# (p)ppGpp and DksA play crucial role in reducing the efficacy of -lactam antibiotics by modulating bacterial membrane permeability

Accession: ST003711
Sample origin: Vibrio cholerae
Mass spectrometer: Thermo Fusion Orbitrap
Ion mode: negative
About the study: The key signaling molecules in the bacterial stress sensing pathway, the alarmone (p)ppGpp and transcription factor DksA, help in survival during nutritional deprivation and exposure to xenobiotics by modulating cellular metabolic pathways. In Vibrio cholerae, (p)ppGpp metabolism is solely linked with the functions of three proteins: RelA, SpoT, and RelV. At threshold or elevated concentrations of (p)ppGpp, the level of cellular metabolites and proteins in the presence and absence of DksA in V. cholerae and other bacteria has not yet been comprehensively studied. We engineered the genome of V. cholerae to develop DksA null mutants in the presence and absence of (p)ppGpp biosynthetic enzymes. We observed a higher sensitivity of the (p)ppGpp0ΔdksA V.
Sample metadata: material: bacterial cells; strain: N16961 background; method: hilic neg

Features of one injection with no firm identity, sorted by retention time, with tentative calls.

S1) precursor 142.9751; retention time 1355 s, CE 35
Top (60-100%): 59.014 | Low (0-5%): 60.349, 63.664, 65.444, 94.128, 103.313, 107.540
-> Best ion formula, uncertain: C2H4ClO5-. Another ion of the same compound would help confirm this. The spectrum may be mixed.

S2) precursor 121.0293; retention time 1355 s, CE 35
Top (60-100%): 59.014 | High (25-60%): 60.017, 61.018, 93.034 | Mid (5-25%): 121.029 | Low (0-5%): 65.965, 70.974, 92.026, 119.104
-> Ion C7H5O2-, likely [M-H]- of C7H6O2; structure open.

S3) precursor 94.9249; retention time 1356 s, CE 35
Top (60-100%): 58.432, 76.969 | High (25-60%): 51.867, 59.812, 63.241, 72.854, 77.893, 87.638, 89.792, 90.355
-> Reads as inorganic or metal-containing ion. A better scan would help confirm this.

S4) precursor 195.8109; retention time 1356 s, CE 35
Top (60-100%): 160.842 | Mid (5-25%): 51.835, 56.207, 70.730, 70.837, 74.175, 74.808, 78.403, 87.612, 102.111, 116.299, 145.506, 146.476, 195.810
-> Reads as inorganic or metal-containing ion. A better scan would help confirm this.

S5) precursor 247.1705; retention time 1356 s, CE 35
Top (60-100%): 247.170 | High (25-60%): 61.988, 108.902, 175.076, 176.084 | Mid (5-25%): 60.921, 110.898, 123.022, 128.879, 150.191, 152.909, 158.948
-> Best ion formula, uncertain: C16H23O2-.

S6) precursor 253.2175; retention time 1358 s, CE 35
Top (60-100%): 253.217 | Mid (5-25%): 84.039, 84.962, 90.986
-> Best ion formula, uncertain: C16H29O2-.

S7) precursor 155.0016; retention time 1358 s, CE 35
Top (60-100%): 59.014 [C2H3O2- (loss of CH4O3S)] | Low (0-5%): 76.970, 94.980
-> Best ion formula, uncertain: C3H7O5S-. This spectrum alone may not be enough to confirm it.
Ranked candidates for C3H8O5S [M-H]-: LLQ, O=S(=O)(O)CC(O)CO (45%) | 2,2-dihydroxypropane-1-sulfonic acid, CC(O)(O)CS(=O)(=O)O (3%) | not listed (52%)

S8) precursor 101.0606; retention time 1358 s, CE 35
Top (60-100%): 59.014 [C2H3O2- (loss of C3H6)] | High (25-60%): 101.060 [C5H9O2- (precursor)] | Mid (5-25%): 78.869, 80.129, 97.921
-> The ion is C5H9O2-. A better scan would help confirm this.

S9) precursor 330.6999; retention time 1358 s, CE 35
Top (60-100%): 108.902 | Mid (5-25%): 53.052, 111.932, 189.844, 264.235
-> Reads as inorganic or metal-containing ion.

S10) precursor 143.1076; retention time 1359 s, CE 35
Top (60-100%): 59.014 [C2H3O2- (loss of C6H12)] | High (25-60%): 143.107 [C8H15O2- (precursor)] | Low (0-5%): 52.035, 66.061, 109.889
-> Ion C8H15O2-, likely [M-H]- of C8H16O2; structure open.
Ranked candidates for C8H16O2 [M-H]-: Hexyl acetate, CCCCCCOC(C)=O (25%) | not listed (75%)

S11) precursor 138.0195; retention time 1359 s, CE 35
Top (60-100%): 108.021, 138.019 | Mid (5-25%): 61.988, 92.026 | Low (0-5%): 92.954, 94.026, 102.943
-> The ion is C6H4NO3-.

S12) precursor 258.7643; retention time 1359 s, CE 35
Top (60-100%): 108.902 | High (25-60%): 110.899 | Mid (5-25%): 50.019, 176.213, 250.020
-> Reads as inorganic or metal-containing ion.

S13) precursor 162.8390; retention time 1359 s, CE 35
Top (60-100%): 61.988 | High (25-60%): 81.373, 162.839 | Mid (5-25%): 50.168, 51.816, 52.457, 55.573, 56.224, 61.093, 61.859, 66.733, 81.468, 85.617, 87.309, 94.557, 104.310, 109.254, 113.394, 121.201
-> Reads as inorganic or metal-containing ion. A better scan would help confirm this.

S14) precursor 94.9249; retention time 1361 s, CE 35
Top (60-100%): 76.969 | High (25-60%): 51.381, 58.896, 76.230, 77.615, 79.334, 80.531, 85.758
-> Reads as inorganic or metal-containing ion. A better scan would help confirm this.

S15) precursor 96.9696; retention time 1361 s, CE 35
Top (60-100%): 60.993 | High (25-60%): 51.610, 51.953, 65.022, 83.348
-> Best ion formula, uncertain: CH2ClO3-. A better scan would help confirm this. Much of the strong signal is not assigned to this ion.

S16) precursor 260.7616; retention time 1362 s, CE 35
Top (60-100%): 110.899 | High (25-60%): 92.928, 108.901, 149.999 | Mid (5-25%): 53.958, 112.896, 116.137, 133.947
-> Reads as inorganic or metal-containing ion.
